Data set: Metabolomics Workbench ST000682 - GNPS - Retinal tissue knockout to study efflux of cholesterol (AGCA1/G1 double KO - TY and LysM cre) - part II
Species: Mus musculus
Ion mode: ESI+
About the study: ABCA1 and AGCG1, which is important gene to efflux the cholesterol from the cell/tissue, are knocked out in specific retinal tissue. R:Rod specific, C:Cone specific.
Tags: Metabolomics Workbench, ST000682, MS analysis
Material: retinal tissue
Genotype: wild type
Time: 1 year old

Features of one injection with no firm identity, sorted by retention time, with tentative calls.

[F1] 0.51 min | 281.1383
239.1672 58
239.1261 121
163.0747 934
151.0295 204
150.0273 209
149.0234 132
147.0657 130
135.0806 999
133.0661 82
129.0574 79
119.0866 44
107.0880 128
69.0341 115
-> Tentative composition C15H21O5+. Confidence 0.59.
Peak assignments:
- m/z 69.0341 C4H5O+
- m/z 119.0866 C9H11+ (loss of C6H10O5)
- m/z 135.0806 C9H11O+ (loss of C6H10O4)
- m/z 147.0657 C6H11O4+ (loss of C9H10O)
- m/z 149.0234 C8H5O3+ (loss of C7H16O2)
- m/z 163.0747 C10H11O2+ (loss of C5H10O3)

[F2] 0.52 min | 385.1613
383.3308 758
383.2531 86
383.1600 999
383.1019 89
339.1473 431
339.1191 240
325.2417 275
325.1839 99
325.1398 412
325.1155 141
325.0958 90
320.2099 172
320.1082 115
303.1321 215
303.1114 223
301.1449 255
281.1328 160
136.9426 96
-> Precursor loses C2H6O to 339.1191, C2H4O2 to 325.1398.

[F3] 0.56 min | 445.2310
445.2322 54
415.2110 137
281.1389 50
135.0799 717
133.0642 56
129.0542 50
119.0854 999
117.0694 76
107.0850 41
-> Fragments with one fitting formula: 119.0854 C9H11+, 117.0694 C9H9+.

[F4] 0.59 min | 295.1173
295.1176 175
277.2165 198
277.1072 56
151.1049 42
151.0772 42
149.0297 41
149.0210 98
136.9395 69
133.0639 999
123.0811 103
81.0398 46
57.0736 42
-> Tentative composition C15H19O6+. A better scan would help confirm this.

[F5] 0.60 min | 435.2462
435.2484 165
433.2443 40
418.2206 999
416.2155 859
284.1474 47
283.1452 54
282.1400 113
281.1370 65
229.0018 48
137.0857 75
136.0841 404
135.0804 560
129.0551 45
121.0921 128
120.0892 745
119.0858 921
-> Precursor loses NH3 to 418.2206. Fragments with one fitting formula: 119.0858 C9H11+.

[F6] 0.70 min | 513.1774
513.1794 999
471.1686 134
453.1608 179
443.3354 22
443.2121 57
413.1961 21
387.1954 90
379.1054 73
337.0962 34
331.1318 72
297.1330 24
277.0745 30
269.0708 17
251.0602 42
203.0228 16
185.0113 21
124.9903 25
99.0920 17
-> Precursor loses C2H2O to 471.1686. Fragments with one fitting formula: 99.0920 C5H11N2+.

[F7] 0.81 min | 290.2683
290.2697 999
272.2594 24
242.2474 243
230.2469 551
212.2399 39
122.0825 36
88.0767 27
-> Tentative composition C16H36NO3+. Confidence 0.88.
Peak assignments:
- m/z 88.0767 C4H10NO+
- m/z 230.2469 C14H32NO+ (loss of C2H4O2)
- m/z 242.2474 C15H32NO+ (loss of CH4O2)
- m/z 272.2594 C16H34NO2+ (loss of H2O)
- m/z 290.2697 C16H36NO3+ precursor
Chance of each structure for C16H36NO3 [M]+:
- dodecyl-hydroxy-bis(2-hydroxyethyl)azanium, CCCCCCCCCCCC[N+](O)(CCO)CCO 0.07
- CCCCCCCCCCCC[N+](CO)(CO)CCO (in silico) 0.06
- not listed 0.87

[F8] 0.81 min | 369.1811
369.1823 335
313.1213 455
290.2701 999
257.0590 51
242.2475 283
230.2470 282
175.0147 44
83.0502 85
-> Tentative composition C21H25N2O4+. A better scan would help confirm this. Much of the strong signal is not assigned to this ion.

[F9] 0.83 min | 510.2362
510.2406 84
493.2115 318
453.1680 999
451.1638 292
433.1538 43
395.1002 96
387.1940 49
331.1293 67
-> Precursor loses NH3 to 493.2115, C3H9N to 451.1638. Candidate ion formulas, none certain: C29H33N3NaO4+, score 0.17.

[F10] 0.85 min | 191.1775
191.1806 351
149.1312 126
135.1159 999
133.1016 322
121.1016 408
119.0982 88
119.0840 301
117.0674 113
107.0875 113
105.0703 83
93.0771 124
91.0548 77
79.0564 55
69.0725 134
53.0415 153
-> Precursor loses C3H6 to 149.1312, C4H8 to 135.1159.

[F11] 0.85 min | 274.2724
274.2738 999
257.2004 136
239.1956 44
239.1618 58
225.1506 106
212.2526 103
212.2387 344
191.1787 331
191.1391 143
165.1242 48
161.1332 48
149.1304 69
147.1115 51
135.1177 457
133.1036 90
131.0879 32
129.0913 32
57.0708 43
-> The ion is C16H36NO2+. A better scan would help confirm this.

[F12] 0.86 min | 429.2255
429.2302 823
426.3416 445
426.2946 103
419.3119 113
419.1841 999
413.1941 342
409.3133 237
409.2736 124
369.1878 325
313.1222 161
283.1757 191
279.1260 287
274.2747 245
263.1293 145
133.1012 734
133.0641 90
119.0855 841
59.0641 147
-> Tentative composition C25H33O6+. A better scan would help confirm this.

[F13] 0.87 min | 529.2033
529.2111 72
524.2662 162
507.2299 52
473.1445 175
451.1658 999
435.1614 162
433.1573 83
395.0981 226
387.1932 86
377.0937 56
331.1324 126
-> Tentative composition C26H34NaO10+. Much of the strong signal is not assigned to this ion.

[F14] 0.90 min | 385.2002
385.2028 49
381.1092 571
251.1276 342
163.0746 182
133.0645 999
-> Tentative composition C23H29O5+. Confidence 0.57.
Peak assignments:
- m/z 133.0645 C9H9O+
- m/z 163.0746 C10H11O2+
- m/z 251.1276 C14H19O4+ (loss of C9H10O)
- m/z 385.2028 C23H29O5+ precursor

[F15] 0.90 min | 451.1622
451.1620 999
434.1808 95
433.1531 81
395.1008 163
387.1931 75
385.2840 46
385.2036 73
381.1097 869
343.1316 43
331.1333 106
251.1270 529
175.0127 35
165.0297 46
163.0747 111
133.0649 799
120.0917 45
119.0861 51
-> Precursor loses C4H8 to 395.1008. Candidate ion formulas, none certain: C21H28N2O7P+, score 0.69. The first would be C21H27N2O7P as [M+H]+. If C21H28N2O7P+: fragment formulas: 433.1531 C21H26N2O6P+, 395.1008 C17H20N2O7P+, 381.1097 C18H22O7P+, 343.1316 C16H24O6P+, 251.1270 C14H19O4+, 165.0297 C7H5N2O3+, 163.0747 C10H11O2+, 133.0649 C9H9O+, 119.0861 C9H11+.

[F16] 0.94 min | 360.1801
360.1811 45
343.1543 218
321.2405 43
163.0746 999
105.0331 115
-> [M+NH4]+ of C20H22O5; a weak lead is Di(propylene glycol) dibenzoate, CC(COCC(C)OC(=O)c1ccccc1)OC(=O)c1ccccc1 or something close to it. Confidence 0.58.
Peak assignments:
- m/z 105.0331 C7H5O+
- m/z 163.0746 C10H11O2+ (loss of C10H15NO3)
- m/z 343.1543 C20H23O5+ (loss of NH3)
- m/z 360.1811 C20H26NO5+ precursor
Chance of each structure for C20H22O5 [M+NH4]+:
- Di(propylene glycol) dibenzoate, CC(COCC(C)OC(=O)c1ccccc1)OC(=O)c1ccccc1 0.40
- 3-(3-benzoyloxypropoxy)propyl benzoate, O=C(OCCCOCCCOC(=O)c1ccccc1)c1ccccc1 0.08
- 2-(2-benzoyloxypropoxy)propyl benzoate, CC(COC(=O)c1ccccc1)OCC(C)OC(=O)c1ccccc1 0.04
- 2-(1-benzoyloxypropan-2-yloxy)propyl benzoate, CC(COC(=O)c1ccccc1)OC(C)COC(=O)c1ccccc1 0.03
- not listed 0.45

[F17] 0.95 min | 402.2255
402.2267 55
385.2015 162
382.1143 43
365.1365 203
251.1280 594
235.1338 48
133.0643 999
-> Tentative composition C23H32NO5+. Confidence 0.67.
Peak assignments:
- m/z 133.0643 C9H9O+
- m/z 235.1338 C14H19O3+ (loss of C9H13NO2)
- m/z 251.1280 C14H19O4+ (loss of C9H13NO)
- m/z 385.2015 C23H29O5+ (loss of NH3)
- m/z 402.2267 C23H32NO5+ precursor

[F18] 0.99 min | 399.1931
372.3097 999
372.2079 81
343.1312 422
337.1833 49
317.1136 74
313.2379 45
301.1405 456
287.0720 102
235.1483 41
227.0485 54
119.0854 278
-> Precursor loses C4H8 to 343.1312. Fragments with one fitting formula: 119.0854 C9H11+.

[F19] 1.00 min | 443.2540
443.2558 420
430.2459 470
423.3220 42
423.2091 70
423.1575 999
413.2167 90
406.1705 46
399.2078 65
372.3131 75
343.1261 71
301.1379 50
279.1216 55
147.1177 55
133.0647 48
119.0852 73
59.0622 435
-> Fragments with one fitting formula: 147.1177 C11H15+, 119.0852 C9H11+.

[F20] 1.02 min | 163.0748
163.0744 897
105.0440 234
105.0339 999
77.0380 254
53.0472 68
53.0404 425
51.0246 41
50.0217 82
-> The ion is C10H11O2+. A better scan would help confirm this. Confidence 0.97.
Peak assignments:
- m/z 77.0380 C6H5+ (loss of C4H6O2)
- m/z 105.0339 C7H5O+ (loss of C3H6O)
- m/z 163.0744 C10H11O2+ precursor
Chance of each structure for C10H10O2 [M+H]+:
- Allyl benzoate, C=CCOC(=O)c1ccccc1 0.15
- 2-(oxiran-2-yl)-1-phenylethanone, O=C(CC1CO1)c1ccccc1 0.06
- not listed 0.79

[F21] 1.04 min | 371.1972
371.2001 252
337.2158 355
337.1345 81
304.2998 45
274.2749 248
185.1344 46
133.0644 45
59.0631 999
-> Tentative composition C21H27N2O4+. Another ion of the same compound would help confirm this. Much of the strong signal is not assigned to this ion.

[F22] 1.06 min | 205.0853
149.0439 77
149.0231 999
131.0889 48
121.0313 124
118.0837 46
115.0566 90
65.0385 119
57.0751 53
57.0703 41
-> The ion is C12H13O3+. A better scan would help confirm this. Confidence 0.97.
Peak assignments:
- m/z 57.0703 C4H9+ (loss of C8H4O3)
- m/z 65.0385 C5H5+ (loss of C7H8O3)
- m/z 149.0231 C8H5O3+ (loss of C4H8)

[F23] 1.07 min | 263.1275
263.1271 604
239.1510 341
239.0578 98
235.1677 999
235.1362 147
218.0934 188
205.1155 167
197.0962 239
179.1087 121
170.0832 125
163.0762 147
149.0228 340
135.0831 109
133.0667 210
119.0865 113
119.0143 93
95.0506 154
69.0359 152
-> Tentative composition C15H19O4+.

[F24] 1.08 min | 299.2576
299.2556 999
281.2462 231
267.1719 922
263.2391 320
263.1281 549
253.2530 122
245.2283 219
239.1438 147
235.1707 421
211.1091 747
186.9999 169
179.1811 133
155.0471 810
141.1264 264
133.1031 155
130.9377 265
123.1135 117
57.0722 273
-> Precursor loses CH2O2 to 253.2530.

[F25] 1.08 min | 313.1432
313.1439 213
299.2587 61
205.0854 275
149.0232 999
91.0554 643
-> [M+H]+ of C19H20O4; probably Benzyl butyl phthalate, CCCCOC(=O)c1ccccc1C(=O)OCc1ccccc1 or a near isomer. Class: Benzene and substituted derivatives. Confidence 0.81.
Peak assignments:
- m/z 149.0232 C8H5O3+ (loss of C11H16O)
- m/z 205.0854 C12H13O3+ (loss of C7H8O)
- m/z 313.1439 C19H21O4+ precursor
Chance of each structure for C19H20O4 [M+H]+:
- Benzyl butyl phthalate, CCCCOC(=O)c1ccccc1C(=O)OCc1ccccc1 0.45
- not listed 0.55
